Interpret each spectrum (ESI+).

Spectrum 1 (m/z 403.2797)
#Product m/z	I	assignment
226.2162	100	C14H28NO+
227.2186	24
337.1017	17
373.1154	12
357.0909	10
401.2191	10
403.2828	9	precursor
221.9364	9
107.1441	9
167.0441	8	C7H7N2O3+
246.1267	8
323.2232	8	C19H31O4+
297.1114	7
192.0940	7
240.1590	7	C13H22NO3+
367.1507	7
387.2352	7
123.1172	7	C9H15+
132.0727	7
383.1385	7
316.1068	7
99.0484	7
101.0570	7
401.2571	7
163.0799	6
226.0815	6
321.1641	6
209.1902	6	C14H25O+
Result: Best ion formula, uncertain: C20H39N2O6+. Retention time: 4.6 min.
Structure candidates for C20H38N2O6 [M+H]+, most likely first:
CCCCCCCCCCCC(=O)NCCN(CCOCC(=O)O)CC(=O)O (45%)
none of these (55%)

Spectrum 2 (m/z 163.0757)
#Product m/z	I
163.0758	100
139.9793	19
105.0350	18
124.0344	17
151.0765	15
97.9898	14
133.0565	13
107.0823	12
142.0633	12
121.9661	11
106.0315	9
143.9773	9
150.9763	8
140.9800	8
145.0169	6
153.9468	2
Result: Best ion formula, uncertain: C10H11O2+. This scan alone may not settle the call. Retention time: 4.6 min.

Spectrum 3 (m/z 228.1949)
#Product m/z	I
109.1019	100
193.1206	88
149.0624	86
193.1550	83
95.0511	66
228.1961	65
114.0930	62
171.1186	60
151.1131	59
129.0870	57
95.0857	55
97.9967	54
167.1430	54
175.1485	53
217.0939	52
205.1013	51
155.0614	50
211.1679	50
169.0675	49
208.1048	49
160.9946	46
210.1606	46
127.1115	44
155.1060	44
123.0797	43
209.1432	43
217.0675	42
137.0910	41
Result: Best ion formula, uncertain: C13H26NO2+. Some main peaks are unassigned, so the spectrum may be mixed. Retention time: 4.6 min.

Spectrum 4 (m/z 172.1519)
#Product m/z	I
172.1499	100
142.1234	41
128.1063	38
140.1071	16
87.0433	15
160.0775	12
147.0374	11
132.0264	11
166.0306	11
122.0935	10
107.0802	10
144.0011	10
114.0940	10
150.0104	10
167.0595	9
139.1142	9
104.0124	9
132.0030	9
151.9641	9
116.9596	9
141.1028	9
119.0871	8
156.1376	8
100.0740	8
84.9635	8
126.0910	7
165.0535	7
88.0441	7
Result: Formula: undetermined. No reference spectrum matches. Retention time: 4.7 min.

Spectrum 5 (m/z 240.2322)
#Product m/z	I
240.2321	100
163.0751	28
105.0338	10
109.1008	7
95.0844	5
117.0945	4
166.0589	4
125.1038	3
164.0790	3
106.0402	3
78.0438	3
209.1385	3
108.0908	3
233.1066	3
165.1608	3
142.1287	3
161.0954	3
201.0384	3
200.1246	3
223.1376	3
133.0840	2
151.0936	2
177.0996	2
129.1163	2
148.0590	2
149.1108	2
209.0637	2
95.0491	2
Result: Best ion formula, uncertain: C15H30NO+. Possibly formed in the source. Retention time: 4.7 min.

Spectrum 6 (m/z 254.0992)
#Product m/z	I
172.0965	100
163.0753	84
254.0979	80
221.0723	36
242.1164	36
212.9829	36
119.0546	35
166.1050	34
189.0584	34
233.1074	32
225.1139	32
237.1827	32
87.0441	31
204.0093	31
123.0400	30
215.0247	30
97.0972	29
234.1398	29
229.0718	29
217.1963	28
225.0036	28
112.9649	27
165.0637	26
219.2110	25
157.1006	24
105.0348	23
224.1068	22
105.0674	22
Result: Best ion formula, uncertain: C10H17NNaO5+. This scan alone may not settle the call. Some main peaks are unassigned, so the spectrum may be mixed. Retention time: 4.6 min.

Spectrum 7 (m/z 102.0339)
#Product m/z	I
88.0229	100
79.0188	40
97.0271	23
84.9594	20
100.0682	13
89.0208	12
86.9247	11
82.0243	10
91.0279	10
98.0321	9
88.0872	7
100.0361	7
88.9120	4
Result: Formula: undetermined. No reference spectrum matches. Retention time: 4.6 min.

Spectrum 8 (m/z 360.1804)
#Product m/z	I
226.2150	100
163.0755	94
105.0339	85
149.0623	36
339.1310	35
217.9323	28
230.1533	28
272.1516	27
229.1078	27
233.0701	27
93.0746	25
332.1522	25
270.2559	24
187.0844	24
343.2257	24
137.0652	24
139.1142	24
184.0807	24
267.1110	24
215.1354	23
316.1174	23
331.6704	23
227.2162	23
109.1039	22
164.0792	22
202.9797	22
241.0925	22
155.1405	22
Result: Best ion formula, uncertain: C20H26NO5+. This ion alone may not settle the call. Some main peaks are unassigned, so the spectrum may be mixed. Retention time: 4.7 min.

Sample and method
Organism: Homo sapiens
Instrument: maXis (Bruker Daltonics maXis series)
Preparation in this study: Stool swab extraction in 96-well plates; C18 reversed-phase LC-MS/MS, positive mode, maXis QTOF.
Sample metadata: material: human stool
Dataset: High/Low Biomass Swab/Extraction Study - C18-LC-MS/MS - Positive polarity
